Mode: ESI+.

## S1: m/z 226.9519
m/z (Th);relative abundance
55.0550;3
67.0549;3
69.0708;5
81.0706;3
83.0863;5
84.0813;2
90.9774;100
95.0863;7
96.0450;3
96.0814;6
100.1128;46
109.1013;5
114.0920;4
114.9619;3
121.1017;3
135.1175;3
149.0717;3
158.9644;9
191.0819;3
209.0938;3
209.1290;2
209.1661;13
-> Probably not a sample metabolite as such: salt cluster ion, C3H3O6Na4+. Estimated probability 0.97. Retention time: 1334 s.

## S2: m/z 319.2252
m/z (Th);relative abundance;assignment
56.9972;2;C2HO2+
63.0059;2;
69.0705;3;C5H9+
77.0847;3;
81.0706;4;C6H9+
89.0602;4;
91.0547;5;C7H7+
93.0702;4;C7H9+
95.0862;6;C7H11+
109.1015;4;C8H13+
121.1019;3;C9H13+
273.1864;5;
301.2179;6;
319.2254;100;precursor
-> Best ion formula, uncertain: C18H32NaO3+. A better scan would help confirm this. Estimated probability 0.73. Retention time: 1331 s.

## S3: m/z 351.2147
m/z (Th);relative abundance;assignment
55.0551;5;C4H7+
57.0344;2;C3H5O+
67.0550;10;C5H7+
69.0706;2;C5H9+
75.0895;2;
79.0549;9;C6H7+
81.0705;13;C6H9+
83.0861;6;C6H11+
90.0556;14;
92.9507;3;
95.0861;4;C7H11+
97.1017;11;C7H13+
105.0702;3;C8H9+
107.0862;6;C8H11+
109.1018;4;C8H13+
111.0807;3;C7H11O+
125.0969;17;C8H13O+
182.1548;10;
189.1121;4;
277.1721;2;
289.2168;3;
299.9951;2;
310.2351;4;
334.2391;32;
351.2164;100;precursor
-> Best ion formula, uncertain: C18H32NaO5+. Another ion of the same compound would help confirm this. Estimated probability 0.79. Retention time: 1330 s.

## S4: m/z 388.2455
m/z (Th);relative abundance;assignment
81.0703;3;C6H9+
89.0605;12;
107.0494;7;C7H7O+
133.0861;3;
184.8892;2;
284.8209;2;
296.2306;2;
303.0446;2;
317.2100;7;C18H30NaO3+
347.1650;8;
371.2271;12;
372.2338;2;
388.2475;100;precursor
-> Best ion formula, uncertain: C21H35NNaO4+. Another ion of the same compound would help confirm this. Estimated probability 0.78. Retention time: 1331 s.

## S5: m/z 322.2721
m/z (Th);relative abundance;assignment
61.9954;1;
67.0551;1;C5H7+
81.0705;1;C6H9+
83.0861;1;C6H11+
90.9774;3;
95.0861;2;C7H11+
107.0860;1;C8H11+
109.1015;1;C8H13+
119.0861;1;C9H11+
121.1014;2;C9H13+
123.0807;1;C8H11O+
123.1174;1;C9H15+
126.0527;1;C4H9NNaO2+
171.1388;3;C10H19O2+
177.9500;1;
263.1967;1;
277.2156;1;C16H30NaO2+
300.0645;1;
305.2113;1;
322.2726;100;precursor
-> A weak lead: SPB 18:1;O2, C18H37NO2, [M+Na]+. Another ion of the same compound would help confirm this. Estimated probability 0.51. Retention time: 1330 s.

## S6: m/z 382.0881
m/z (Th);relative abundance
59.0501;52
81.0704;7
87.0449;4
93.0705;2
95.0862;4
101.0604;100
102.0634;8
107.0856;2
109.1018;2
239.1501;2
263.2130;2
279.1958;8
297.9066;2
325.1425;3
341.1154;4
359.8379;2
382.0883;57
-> Low-mass fragments fit 101.0604 C5H9O2+, 81.0704 C6H9+. No confident formula. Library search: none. Retention time: 1330 s.

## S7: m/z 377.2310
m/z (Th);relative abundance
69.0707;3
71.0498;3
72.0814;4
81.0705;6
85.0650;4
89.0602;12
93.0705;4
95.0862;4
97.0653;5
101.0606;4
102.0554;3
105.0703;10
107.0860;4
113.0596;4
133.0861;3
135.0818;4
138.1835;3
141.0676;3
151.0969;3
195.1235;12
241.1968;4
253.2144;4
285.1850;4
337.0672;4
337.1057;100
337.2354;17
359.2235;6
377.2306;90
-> C20H34NaO5+; most likely C20H34O5 as [M+Na]+. No structure assigned. Retention time: 1331 s.

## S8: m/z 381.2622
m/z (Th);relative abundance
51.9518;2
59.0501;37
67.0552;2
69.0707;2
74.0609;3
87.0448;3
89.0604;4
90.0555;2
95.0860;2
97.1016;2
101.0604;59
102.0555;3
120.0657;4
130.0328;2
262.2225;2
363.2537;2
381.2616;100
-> Low-mass fragments fit 120.0657 C4H10NO3+, 101.0604 C5H9O2+, 89.0604 C4H9O2+. No confident formula. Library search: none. Retention time: 1331 s.

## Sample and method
Source: Cyrtopodium glutiniferum
Instrument: Q Exactive Plus
Preparation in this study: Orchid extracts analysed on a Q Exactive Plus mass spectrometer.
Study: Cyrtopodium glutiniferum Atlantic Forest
